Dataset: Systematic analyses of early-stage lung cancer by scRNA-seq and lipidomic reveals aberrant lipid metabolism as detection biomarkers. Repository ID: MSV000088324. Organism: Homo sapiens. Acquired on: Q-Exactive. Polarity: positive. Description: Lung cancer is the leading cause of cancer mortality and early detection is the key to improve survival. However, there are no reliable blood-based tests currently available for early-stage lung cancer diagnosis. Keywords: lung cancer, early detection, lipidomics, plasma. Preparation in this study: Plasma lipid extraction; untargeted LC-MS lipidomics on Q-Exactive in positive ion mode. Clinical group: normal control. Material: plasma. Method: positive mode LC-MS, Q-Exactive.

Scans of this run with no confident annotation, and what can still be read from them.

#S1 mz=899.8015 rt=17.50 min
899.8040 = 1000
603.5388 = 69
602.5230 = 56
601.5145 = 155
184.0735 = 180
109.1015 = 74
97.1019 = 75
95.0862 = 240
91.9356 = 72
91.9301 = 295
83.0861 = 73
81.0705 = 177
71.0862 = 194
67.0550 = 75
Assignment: By mass alone: 109.1015 C8H13+, 97.1019 C7H13+, 95.0862 C7H11+, 83.0861 C6H11+, 81.0705 C6H9+, 71.0862 C5H11+, 67.0550 C5H7+.

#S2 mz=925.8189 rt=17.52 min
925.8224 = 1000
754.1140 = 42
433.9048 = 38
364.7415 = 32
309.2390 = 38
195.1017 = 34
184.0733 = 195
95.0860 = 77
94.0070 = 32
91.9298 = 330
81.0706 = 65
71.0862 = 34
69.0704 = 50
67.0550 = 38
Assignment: By mass alone: 95.0860 C7H11+, 81.0706 C6H9+, 71.0862 C5H11+, 69.0704 C5H9+, 67.0550 C5H7+.

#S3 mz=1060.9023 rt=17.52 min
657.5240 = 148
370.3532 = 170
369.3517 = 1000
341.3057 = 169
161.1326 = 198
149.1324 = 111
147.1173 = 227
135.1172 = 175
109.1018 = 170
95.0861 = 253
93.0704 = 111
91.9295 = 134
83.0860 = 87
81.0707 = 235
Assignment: By mass alone: 161.1326 C12H17+, 149.1324 C11H17+, 147.1173 C11H15+, 135.1172 C10H15+, 109.1018 C8H13+, 95.0861 C7H11+, 93.0704 C7H9+, 83.0860 C6H11+, 81.0707 C6H9+.

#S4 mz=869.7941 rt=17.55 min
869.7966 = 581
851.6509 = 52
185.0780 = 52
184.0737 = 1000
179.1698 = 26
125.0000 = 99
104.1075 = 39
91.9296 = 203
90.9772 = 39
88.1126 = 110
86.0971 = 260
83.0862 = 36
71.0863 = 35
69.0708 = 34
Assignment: By mass alone: 88.1126 C5H14N+, 86.0971 C5H12N+.

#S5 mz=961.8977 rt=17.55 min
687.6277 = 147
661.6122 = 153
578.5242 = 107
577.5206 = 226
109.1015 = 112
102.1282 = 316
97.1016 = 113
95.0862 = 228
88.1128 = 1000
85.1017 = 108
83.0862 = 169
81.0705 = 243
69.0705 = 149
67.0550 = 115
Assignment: Composition C61H118NO6+; not identified further. Class: Glycerolipids. What was isolated is the M+1 isotope of that ion. (p = 0.97)

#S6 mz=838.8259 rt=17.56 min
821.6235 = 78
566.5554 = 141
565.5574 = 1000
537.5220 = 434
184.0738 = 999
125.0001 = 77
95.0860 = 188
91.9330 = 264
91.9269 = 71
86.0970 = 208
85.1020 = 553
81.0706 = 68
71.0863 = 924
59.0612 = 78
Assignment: By mass alone: 95.0860 C7H11+, 86.0970 C5H12N+, 85.1020 C6H13+, 81.0706 C6H9+, 71.0863 C5H11+, 59.0612 C2H7N2+.

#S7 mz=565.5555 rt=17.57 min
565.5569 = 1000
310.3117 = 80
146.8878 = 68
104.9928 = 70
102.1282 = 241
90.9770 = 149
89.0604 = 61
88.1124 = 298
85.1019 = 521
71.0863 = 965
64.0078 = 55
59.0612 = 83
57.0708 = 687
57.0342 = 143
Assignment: By mass alone: 102.1282 C6H16N+, 89.0604 C4H9O2+, 88.1124 C5H14N+, 85.1019 C6H13+, 71.0863 C5H11+, 59.0612 C2H7N2+, 57.0708 C4H9+, 57.0342 C3H5O+.

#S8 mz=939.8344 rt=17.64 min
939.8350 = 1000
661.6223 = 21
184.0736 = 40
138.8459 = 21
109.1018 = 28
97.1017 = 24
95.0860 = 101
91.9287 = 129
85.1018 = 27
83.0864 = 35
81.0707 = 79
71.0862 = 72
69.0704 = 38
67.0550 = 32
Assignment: By mass alone: 109.1018 C8H13+, 97.1017 C7H13+, 95.0860 C7H11+, 85.1018 C6H13+, 83.0864 C6H11+, 81.0707 C6H9+, 71.0862 C5H11+, 69.0704 C5H9+, 67.0550 C5H7+.

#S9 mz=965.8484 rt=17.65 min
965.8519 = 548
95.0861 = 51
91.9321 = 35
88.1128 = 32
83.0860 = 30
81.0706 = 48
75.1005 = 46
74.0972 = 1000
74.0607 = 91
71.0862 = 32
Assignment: Composition C61H114NaO6+; not identified further. Another ion of the same compound would help confirm this. Much of the strong signal is not assigned to this ion.

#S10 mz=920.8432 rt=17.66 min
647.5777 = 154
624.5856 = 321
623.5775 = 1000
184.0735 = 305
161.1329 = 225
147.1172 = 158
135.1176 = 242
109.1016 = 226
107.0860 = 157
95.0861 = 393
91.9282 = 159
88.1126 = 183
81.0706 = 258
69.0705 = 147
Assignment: By mass alone: 161.1329 C12H17+, 147.1172 C11H15+, 135.1176 C10H15+, 109.1016 C8H13+, 107.0860 C8H11+, 95.0861 C7H11+, 88.1126 C5H14N+, 81.0706 C6H9+, 69.0705 C5H9+.

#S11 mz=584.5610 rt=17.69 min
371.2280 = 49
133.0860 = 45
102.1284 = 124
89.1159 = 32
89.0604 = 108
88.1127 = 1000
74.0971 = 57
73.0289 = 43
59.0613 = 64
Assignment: Ranked ion formulas (unconfirmed): C36H74NO4+ (score 0.86, explains 77%). By mass alone: 102.1284 C6H16N+, 89.0604 C4H9O2+, 88.1127 C5H14N+, 74.0971 C4H12N+.

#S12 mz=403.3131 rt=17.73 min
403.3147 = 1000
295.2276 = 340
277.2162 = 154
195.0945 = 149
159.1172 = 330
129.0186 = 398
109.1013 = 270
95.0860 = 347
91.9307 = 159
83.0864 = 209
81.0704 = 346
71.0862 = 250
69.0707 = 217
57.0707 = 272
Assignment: By mass alone: 159.1172 C12H15+, 109.1013 C8H13+, 95.0860 C7H11+, 83.0864 C6H11+, 81.0704 C6H9+, 71.0862 C5H11+, 69.0707 C5H9+, 57.0707 C4H9+.

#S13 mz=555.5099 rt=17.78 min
463.2403 = 22
371.2289 = 65
133.0860 = 87
102.1284 = 38
91.9315 = 35
89.0605 = 177
88.1128 = 168 = C5H14N+
85.1018 = 25
74.0969 = 21
73.0290 = 39
71.0860 = 22
59.0612 = 1000 = C2H7N2+
57.0707 = 20
Assignment: Ion formula probably C33H67N2O4+. Another ion of the same compound would help confirm this. (p = 0.73)

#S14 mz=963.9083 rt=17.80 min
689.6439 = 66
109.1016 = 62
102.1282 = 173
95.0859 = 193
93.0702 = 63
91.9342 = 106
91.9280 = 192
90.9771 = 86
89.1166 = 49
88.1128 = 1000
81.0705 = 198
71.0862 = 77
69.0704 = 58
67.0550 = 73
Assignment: Ion formula probably C61H120NO6+. Class: Glycerolipids. What was isolated is the M+1 isotope of that ion. (p = 0.89)

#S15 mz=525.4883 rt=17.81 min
327.2003 = 764
201.0334 = 132
147.0650 = 285 = C6H11O4+
133.0859 = 657
129.0549 = 322 = C6H9O3+
111.0442 = 321 = C6H7O2+
101.0605 = 256 = C5H9O2+
89.0603 = 1000
88.1125 = 288
85.1018 = 596 = C6H13+
73.0290 = 388 = C3H5O2+
71.0862 = 763 = C5H11+
59.0611 = 155
57.0708 = 725 = C4H9+
Assignment: Ion formula probably C33H65O4+. Class: Fatty Acyls. A better scan would help confirm this. (p = 0.73)

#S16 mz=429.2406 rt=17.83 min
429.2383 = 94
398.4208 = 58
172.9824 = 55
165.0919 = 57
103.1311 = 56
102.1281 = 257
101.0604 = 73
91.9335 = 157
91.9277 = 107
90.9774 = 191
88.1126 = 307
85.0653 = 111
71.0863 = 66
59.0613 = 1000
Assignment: By mass alone: 102.1281 C6H16N+, 88.1126 C5H14N+, 71.0863 C5H11+, 59.0613 C2H7N2+.

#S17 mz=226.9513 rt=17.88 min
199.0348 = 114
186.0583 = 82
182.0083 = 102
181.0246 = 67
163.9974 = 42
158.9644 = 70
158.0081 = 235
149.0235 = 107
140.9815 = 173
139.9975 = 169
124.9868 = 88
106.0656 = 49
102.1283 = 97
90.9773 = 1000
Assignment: Reads as salt cluster ion (C3HO4F3Na3+). (p = 0.94)

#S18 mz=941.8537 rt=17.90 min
941.8514 = 1000 = C59H114NaO6+ (precursor)
657.5804 = 28 = C41H78NaO4+
635.5959 = 27
109.1014 = 36 = C8H13+
97.1015 = 33 = C7H13+
95.0860 = 116 = C7H11+
91.9329 = 173
90.9770 = 30
88.1125 = 135
85.1020 = 28 = C6H13+
83.0863 = 31 = C6H11+
81.0705 = 46 = C6H9+
71.0861 = 78 = C5H11+
67.0551 = 32 = C5H7+
Assignment: Composition C59H114NaO6+; not identified further. Class: Glycerolipids. Another ion of the same compound would help confirm this. (p = 0.96)

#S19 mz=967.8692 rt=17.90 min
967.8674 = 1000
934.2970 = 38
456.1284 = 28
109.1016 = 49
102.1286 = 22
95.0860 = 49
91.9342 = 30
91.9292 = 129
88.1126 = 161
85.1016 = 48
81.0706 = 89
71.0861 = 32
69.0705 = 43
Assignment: Composition C61H116NaO6+; not identified further. Another ion of the same compound would help confirm this.

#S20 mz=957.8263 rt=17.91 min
957.8290 = 409 = C59H114KO6+ (precursor)
370.3550 = 391
369.3514 = 1000 = C27H45+
161.1323 = 248 = C12H17+
149.1329 = 211 = C11H17+
147.1166 = 269 = C11H15+
135.1169 = 215 = C10H15+
133.1010 = 79 = C10H13+
109.1019 = 305 = C8H13+
102.1281 = 219
95.0861 = 296 = C7H11+
93.0703 = 85 = C7H9+
83.0860 = 83 = C6H11+
81.0704 = 216 = C6H9+
Assignment: Ion formula probably C59H114KO6+.

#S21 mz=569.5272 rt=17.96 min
371.2288 = 140
133.0862 = 157
102.1281 = 93 = C6H16N+
91.9297 = 30
90.9768 = 21
89.0604 = 247
88.1127 = 577 = C5H14N+
74.0971 = 70 = C4H12N+
73.0292 = 25
59.0612 = 1000 = C2H7N2+
Assignment: Ion formula probably C34H69N2O4+. Another ion of the same compound would help confirm this. (p = 0.79)

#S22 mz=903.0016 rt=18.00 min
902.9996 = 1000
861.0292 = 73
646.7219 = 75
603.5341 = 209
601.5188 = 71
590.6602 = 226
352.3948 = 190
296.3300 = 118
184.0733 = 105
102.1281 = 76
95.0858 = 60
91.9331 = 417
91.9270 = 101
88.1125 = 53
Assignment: By mass alone: 102.1281 C6H16N+, 95.0858 C7H11+, 88.1125 C5H14N+.

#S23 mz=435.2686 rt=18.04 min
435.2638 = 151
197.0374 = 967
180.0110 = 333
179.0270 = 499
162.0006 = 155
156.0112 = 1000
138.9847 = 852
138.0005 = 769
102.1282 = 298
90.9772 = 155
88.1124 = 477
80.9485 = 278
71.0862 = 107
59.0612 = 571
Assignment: By mass alone: 102.1282 C6H16N+, 88.1124 C5H14N+, 71.0862 C5H11+, 59.0612 C2H7N2+.

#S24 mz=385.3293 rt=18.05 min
203.1280 = 174 = C10H19O4+
185.1178 = 579 = C10H17O3+
147.0655 = 388 = C6H11O4+
129.0549 = 948 = C6H9O3+
111.0446 = 1000 = C6H7O2+
103.0761 = 294 = C5H11O2+
101.0602 = 785 = C5H9O2+
91.9281 = 193
88.1127 = 323
85.1018 = 430 = C6H13+
71.0864 = 777 = C5H11+
59.0612 = 679
59.0500 = 102 = C3H7O+
57.0708 = 557 = C4H9+
Assignment: Ion C23H45O4+, likely [M+H]+ of C23H44O4; structure open. (p = 0.77).
Chance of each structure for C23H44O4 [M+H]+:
8% CCCCCCCCCCCCCOC(=O)CCCCC(=O)OCC(C)C (in silico)
3% CCCCCCCCCCCCCOC(=O)CCCCC(=O)OCCCC (in silico)
89% something else

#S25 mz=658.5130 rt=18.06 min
658.5057 = 113 = C33H72NO11+ (precursor)
593.0834 = 80
488.8137 = 76
459.2807 = 384 = C20H43O11+
177.1125 = 88 = C8H17O4+
133.0863 = 440 = C6H13O3+
91.9328 = 464
89.0605 = 1000 = C4H9O2+
Assignment: Ion C33H72NO11+, likely [M+NH4]+ of C33H68O11; structure open. Class: Organooxygen compounds. (p = 0.75).
Chance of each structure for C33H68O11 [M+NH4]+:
14% C13-Alcohol-10-ethoxylate, CCCCCCCCCCCCCOCCOCCOCCOCCOCCOCCOCCOCCOCCOCCO
14% CCCCCCCCCCCC(C)OCCOCCOCCOCCOCCOCCOCCOCCOCCOCCO
5% CC(C)CCCCCCCCCCOCCOCCOCCOCCOCCOCCOCCOCCOCCOCCO
67% something else

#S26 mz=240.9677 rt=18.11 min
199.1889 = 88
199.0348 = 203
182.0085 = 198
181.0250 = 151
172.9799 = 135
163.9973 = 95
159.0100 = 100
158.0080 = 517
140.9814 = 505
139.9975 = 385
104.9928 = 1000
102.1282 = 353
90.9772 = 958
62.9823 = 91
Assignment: Reads as salt cluster ion (C4H5O6Na4+). (p = 0.95)

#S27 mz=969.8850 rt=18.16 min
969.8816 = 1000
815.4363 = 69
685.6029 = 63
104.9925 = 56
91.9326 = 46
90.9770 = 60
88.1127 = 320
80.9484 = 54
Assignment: Composition C61H118NaO6+; not identified further. Another ion of the same compound would help confirm this.

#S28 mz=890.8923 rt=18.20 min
890.8898 = 397 = C58H116NO4+ (precursor)
723.8701 = 27
607.6210 = 39
606.6172 = 158 = C40H80NO2+
545.8274 = 27
471.2970 = 26
340.3603 = 26
312.2983 = 102
311.2946 = 1000 = C20H39O2+
184.0738 = 88
91.9339 = 26
91.9291 = 46
88.1128 = 37
71.0864 = 40
Assignment: Tentatively CCCCCCCCCCCCCCCCCCN(CCOC(=O)CCCCCCCCCCCCCCCCC)CCOC(=O)CCCCCCCCCCCCCCCCC or a related isomer (C58H115NO4, [M+H]+). (p = 0.51).
Chance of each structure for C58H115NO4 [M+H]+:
51% CCCCCCCCCCCCCCCCCCN(CCOC(=O)CCCCCCCCCCCCCCCCC)CCOC(=O)CCCCCCCCCCCCCCCCC
49% something else

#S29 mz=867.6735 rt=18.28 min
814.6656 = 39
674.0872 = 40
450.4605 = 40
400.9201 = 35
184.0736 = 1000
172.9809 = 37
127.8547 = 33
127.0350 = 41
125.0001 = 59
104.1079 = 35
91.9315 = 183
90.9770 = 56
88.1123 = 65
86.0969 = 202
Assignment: By mass alone: 88.1123 C5H14N+, 86.0969 C5H12N+.
